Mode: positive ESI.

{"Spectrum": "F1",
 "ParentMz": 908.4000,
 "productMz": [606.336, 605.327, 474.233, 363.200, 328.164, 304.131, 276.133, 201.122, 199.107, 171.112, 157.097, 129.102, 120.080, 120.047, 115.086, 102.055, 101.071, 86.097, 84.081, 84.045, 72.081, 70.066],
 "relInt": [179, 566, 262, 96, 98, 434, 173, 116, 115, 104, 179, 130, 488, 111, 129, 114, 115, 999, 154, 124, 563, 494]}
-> Low-mass fragments fit 120.080 C8H10N+, 115.086 C5H11N2O+, 102.055 C4H8NO2+, 101.071 C4H9N2O+, 86.097 C5H12N+, 84.081 C5H10N+, 84.045 C4H6NO+, 72.081 C4H10N+, 70.066 C4H8N+. Often a marker: 120.080 (phenylalanine immonium), 86.097 (leucine or isoleucine immonium), 84.081 (lysine or pipecolate immonium); isomers are possible. No confident formula. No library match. Observed at 9.9 min.

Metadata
Source: Nostoc punctiforme
Mass spectrometer: Q Exactive
Preparation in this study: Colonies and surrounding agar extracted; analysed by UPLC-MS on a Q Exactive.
Study design: Nostoc punctiforme wild type and a pks2 knockout mutant were grown on nitrogen-replete (BG11) and nitrogen-free (BG110) agar. Colonies and surrounding agar were extracted to compare metabolite profiles between mutant and wild type.
Run details: extract: agar surrounding colonies; genotype: pks2 knockout; strain: ATCC 29133 (PCC 73102)
Data set: Nostoc punctiforme ATCC 29133
